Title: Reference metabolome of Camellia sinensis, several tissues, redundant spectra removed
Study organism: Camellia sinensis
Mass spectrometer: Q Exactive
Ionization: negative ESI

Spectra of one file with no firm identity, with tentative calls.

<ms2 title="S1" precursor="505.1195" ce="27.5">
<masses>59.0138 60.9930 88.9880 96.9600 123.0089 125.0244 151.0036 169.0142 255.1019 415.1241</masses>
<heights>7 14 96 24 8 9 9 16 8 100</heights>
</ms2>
Small ions: 125.0244 C6H5O3-, 59.0138 C2H3O2-. Candidate ion formulas, none certain: C25H21N4O6S- (100% of fragment height). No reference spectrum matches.

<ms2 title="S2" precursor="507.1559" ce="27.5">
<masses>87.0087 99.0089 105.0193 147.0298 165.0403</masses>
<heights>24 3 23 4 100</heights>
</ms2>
Small ions: 105.0193 C3H5O4-, 87.0087 C3H3O3-. Formula: undetermined. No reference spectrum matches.

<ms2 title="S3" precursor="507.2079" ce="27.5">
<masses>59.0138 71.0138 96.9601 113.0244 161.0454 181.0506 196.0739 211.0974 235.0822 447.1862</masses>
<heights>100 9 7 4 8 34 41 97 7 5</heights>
<ion>"C2H3O2-" "C3H3O2-" "" "C5H5O3-" "C6H9O5-" "C9H9O4-" "C10H12O4-•" "C11H15O4-" "C9H15O7-" ""</ion>
</ms2>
Likely formula C20H32O11 ([M+CH3COO]-, ion C22H35O13-). (p = 0.80).
Chance of each structure for C20H32O11 [M+CH3COO]-: COc1cc(OC(CO)COC2OC(CO)C(O)C(O)C2O)c(OC)cc1CCCO: 27%; COc1cc(CCCO)cc(OC)c1OC(CO)COC1OC(CO)C(O)C(O)C1O (in silico): 11%; something else: 62%

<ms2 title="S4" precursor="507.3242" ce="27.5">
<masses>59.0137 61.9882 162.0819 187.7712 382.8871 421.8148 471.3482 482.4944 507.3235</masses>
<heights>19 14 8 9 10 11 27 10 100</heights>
<ion>"C2H3O2-" "" "" "" "" "" "C30H47O4- (HCl lost)" "" "precursor"</ion>
</ms2>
Ion formula probably C30H48ClO4-. (p = 0.75)

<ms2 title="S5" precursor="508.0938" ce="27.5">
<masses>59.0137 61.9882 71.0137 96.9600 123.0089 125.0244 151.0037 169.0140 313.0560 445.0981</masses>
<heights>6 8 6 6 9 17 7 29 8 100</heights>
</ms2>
Candidate ion formulas, none certain: C18H22NO16- (92% of fragment height). The first would be C18H23NO16 as [M-H]-. If C18H22NO16-: fragment formulas: 313.0560 C13H13O9-, 169.0140 C7H5O5-, 125.0244 C6H5O3-, 71.0137 C3H3O2-, 59.0137 C2H3O2-. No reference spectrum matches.

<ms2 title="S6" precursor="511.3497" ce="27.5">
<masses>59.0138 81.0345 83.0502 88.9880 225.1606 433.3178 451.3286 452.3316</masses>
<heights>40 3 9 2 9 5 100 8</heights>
<ion>"C2H3O2-" "" "C5H7O-" "" "C12H21N2O2-" "C24H41N4O3- (C2H6O3 lost)" "C24H43N4O4- (C2H4O2 lost)" ""</ion>
</ms2>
Ion formula probably C26H47N4O6-. Likely class: Lactams. (p = 0.85)

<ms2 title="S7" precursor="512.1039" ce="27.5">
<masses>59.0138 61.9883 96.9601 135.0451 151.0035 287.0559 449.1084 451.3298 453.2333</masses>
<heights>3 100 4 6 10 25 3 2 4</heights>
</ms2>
Candidate ion formulas, none certain: C21H22NO14- (75% of fragment height). If C21H22NO14-: main product ions: 287.0559 C15H11O6-, 135.0451 C8H7O2-. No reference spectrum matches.

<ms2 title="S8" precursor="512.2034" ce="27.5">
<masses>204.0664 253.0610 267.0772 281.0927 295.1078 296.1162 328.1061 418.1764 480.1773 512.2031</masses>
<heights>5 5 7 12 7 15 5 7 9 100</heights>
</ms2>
Mass differences fit CH4O to 480.1773. Formula: undetermined. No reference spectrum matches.

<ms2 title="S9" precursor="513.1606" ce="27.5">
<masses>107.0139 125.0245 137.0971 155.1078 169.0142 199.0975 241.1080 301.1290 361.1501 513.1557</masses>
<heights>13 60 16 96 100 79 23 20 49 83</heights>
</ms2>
Candidate ion formulas, none certain: C23H29O13- (94% of fragment height). The first would be C23H30O13 as [M-H]-. If C23H29O13-: fragments: 361.1501 C16H25O9-, 301.1290 C14H21O7-, 241.1080 C12H17O5-, 199.0975 C10H15O4-, 169.0142 C7H5O5-, 155.1078 C9H15O2-, 137.0971 C9H13O-, 125.0245 C6H5O3-. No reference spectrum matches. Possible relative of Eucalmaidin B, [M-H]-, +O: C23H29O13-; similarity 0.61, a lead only.

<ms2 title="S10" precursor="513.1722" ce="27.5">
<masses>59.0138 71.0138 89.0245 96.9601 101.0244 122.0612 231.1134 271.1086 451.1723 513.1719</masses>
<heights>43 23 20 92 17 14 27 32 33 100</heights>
<ion>"C2H3O2-" "C3H3O2-" "C3H5O3-" "" "C4H5O3-" "C7H8NO-" "C13H15N2O2-" "C15H15N2O3-" "C21H27N2O9- (CH2O3 lost)" "precursor"</ion>
</ms2>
Likely formula C22H30N2O12 ([M-H]-, ion C22H29N2O12-). (p = 0.90)

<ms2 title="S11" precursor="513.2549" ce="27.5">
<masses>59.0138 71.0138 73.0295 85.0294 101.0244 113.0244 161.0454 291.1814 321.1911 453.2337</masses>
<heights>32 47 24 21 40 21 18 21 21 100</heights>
<ion>"C2H3O2-" "C3H3O2-" "C3H5O2-" "C4H5O2-" "C4H5O3-" "C5H5O3-" "C6H9O5-" "C14H27O6-" "" "C20H37O11- (C2H4O2 lost)"</ion>
</ms2>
Likely formula C20H38O11 ([M+CH3COO]-, ion C22H41O13-). Likely class: Fatty Acyls. (p = 0.86)

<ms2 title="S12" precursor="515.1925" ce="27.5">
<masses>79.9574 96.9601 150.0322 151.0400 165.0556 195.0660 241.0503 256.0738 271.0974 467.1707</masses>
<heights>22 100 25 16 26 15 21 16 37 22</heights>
<ion>"" "" "C8H6O3-•" "C8H7O3-" "C9H9O3-" "C10H11O4-" "C14H9O4-" "C15H12O4-•" "C16H15O4-" "C26H27O8- (CH4O2 lost)"</ion>
</ms2>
The ion is C27H31O10-. (p = 1.00)

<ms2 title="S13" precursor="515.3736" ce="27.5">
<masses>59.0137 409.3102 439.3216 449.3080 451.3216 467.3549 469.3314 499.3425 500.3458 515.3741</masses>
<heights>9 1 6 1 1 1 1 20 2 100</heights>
<ion>"C2H3O2-" "" "C29H43O3- (C3H8O2 lost)" "C30H41O3- (C2H10O2 lost)" "C30H43O3- (C2H8O2 lost)" "C31H47O3- (CH4O2 lost)" "" "C31H47O5- (CH4 lost)" "" "precursor"</ion>
</ms2>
Ion formula probably C32H51O5-. (p = 0.89)

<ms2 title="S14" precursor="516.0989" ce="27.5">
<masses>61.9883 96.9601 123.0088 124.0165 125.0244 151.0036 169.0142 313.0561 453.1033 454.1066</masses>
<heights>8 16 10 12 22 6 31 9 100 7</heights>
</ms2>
Ion formula probably C20H22NO15-.

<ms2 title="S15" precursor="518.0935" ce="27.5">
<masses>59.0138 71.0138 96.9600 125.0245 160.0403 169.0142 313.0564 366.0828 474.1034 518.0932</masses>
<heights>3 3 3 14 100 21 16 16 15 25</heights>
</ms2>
Mass differences fit CO2 to 474.1034. Candidate ion formulas, none certain: C23H20NO13- (88% of fragment height). The first would be C23H21NO13 as [M-H]-. If C23H20NO13-: fragment formulas: 474.1034 C22H20NO11-, 366.0828 C16H16NO9-, 313.0564 C13H13O9-, 169.0142 C7H5O5-, 160.0403 C9H6NO2-, 125.0245 C6H5O3-. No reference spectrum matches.

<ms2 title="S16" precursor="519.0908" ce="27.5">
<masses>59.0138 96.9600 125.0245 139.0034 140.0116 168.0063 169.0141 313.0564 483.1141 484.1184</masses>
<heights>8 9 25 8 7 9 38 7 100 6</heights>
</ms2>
Mass differences fit HCl to 483.1141. Small ions: 125.0245 C6H5O3-, 59.0138 C2H3O2-. Candidate ion formulas, none certain: C21H24ClO13- (87% of fragment height). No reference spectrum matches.

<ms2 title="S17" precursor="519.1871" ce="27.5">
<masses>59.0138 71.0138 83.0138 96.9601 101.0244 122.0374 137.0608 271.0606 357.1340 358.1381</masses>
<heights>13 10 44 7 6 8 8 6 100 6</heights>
<ion>"C2H3O2-" "C3H3O2-" "C4H3O2-" "" "C4H5O3-" "" "C8H9O2-" "" "C20H21O6-" ""</ion>
</ms2>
Tentatively Styraxlignolide c, COc1ccc(CC2C(=O)OCC2Cc2ccc(OC3OC(CO)C(O)C(O)C3O)c(OC)c2)cc1O or a related isomer (C26H32O11, [M-H]-). Likely class: Lignan glycosides. (p = 0.52)

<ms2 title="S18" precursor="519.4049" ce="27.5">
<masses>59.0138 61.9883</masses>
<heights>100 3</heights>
<ion>"C2H3O2-" ""</ion>
</ms2>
Ion formula probably C32H55O5-. (p = 0.83)

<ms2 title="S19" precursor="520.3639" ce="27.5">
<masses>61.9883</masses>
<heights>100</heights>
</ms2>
Ion formula probably C30H50NO6-. (p = 0.84)

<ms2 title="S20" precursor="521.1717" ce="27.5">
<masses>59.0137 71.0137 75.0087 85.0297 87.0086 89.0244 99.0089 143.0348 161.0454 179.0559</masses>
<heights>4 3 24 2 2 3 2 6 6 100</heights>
<ion>"C2H3O2-" "" "C2H3O3-" "" "" "" "" "C6H7O4-" "C6H9O5-" "C6H11O6-"</ion>
</ms2>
Ion formula probably C18H33O17-. (p = 0.67)

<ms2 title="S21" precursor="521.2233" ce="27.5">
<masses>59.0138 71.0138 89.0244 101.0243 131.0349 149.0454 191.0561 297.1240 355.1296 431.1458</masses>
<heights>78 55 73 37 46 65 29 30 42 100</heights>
<ion>"C2H3O2-" "C3H3O2-" "C3H5O3-" "C4H5O3-" "C5H7O4-" "C5H9O5-" "C7H11O6-" "" "" ""</ion>
</ms2>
Ion formula probably C23H37O13-. (p = 0.83)

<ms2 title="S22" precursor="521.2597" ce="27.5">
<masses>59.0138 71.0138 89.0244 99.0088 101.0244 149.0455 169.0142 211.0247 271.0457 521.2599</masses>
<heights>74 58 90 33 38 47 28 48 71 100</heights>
<ion>"C2H3O2-" "C3H3O2-" "C3H5O3-" "C4H3O3-" "C4H5O3-" "C5H9O5-" "C7H5O5-" "C9H7O6-" "C11H11O8-" "precursor"</ion>
</ms2>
Ion formula probably C24H41O12-. (p = 0.86)

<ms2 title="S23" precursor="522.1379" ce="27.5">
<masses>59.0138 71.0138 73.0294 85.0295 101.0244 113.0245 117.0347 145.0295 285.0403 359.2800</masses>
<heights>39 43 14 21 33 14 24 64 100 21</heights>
<ion>"C2H3O2-" "C3H3O2-" "C3H5O2-" "C4H5O2-" "C4H5O3-" "C5H5O3-" "C8H5O-" "C9H5O2-" "C15H9O6-" ""</ion>
</ms2>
Ion formula probably C21H29ClNO12-. (p = 0.76)

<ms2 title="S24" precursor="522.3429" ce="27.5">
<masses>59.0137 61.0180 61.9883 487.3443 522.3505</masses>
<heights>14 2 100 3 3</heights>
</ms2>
Small ions: 59.0137 C2H3O2-. Candidate ion formulas, none certain: C29H48NO7- (76% of fragment height). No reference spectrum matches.

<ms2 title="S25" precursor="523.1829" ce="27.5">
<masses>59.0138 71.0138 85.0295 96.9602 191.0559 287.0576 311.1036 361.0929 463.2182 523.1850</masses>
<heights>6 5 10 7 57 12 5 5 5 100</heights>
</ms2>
Small ions: 85.0295 C4H5O2-, 71.0138 C3H3O2-, 59.0138 C2H3O2-. Formula: undetermined. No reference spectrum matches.

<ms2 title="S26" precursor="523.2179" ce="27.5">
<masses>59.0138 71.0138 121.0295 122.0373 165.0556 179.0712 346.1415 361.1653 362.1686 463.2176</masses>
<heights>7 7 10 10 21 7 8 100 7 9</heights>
<ion>"C2H3O2-" "C3H3O2-" "C7H5O2-" "C7H6O2-•" "C9H9O3-" "C10H11O3-" "" "C20H25O6-" "" ""</ion>
</ms2>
Tentatively Secoisolariciresinol monoglucoside, COc1cc(CC(CO)C(COC2OC(CO)C(O)C(O)C2O)Cc2ccc(O)c(OC)c2)ccc1O or a related isomer (C26H36O11, [M-H]-). Likely class: Lignan glycosides. (p = 0.56).
Chance of each structure for C26H36O11 [M-H]-: Secoisolariciresinol monoglucoside, COc1cc(CC(CO)C(COC2OC(CO)C(O)C(O)C2O)Cc2ccc(O)c(OC)c2)ccc1O: 56%; something else: 44%

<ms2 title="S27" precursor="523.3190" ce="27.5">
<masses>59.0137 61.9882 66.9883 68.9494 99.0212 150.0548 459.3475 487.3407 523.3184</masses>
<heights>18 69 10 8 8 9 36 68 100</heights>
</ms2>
Ion formula probably C30H48ClO5-.

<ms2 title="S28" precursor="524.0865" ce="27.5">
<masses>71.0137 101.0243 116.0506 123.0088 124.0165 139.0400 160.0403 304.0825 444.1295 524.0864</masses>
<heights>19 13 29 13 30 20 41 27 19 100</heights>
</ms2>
Mass differences fit SO3 to 444.1295. Candidate ion formulas, none certain: C22H22NO12S- (91% of fragment height). If C22H22NO12S-: main product ions: 444.1295 C22H22NO9-, 304.0825 C15H14NO6-, 160.0403 C9H6NO2-, 139.0400 C7H7O3-, 116.0506 C8H6N-, 101.0243 C4H5O3-, 71.0137 C3H3O2-. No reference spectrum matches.

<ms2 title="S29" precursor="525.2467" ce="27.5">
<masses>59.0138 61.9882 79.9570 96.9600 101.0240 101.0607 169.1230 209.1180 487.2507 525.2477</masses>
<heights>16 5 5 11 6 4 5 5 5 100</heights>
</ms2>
Small ions: 101.0607 C5H9O2-, 59.0138 C2H3O2-. Formula: undetermined. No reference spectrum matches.

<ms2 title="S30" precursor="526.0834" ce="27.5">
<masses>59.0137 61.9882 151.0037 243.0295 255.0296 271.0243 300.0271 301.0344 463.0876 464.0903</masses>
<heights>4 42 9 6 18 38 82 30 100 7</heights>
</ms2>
Formula: undetermined. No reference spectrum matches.
